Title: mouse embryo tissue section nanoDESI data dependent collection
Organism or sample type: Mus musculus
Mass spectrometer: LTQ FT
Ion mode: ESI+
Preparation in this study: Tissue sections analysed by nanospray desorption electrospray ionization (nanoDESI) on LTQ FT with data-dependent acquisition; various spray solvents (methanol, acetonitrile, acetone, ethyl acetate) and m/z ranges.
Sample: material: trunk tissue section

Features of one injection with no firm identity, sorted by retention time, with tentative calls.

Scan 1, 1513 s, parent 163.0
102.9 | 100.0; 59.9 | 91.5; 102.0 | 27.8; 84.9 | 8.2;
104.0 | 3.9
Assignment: Likely inorganic or metal-containing ion.

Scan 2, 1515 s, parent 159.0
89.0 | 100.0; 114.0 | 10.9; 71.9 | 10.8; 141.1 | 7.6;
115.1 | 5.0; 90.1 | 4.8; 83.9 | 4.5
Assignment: Likely inorganic or metal-containing ion.

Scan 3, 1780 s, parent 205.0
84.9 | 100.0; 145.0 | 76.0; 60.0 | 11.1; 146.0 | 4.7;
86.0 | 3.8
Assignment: Likely inorganic or metal-containing ion.
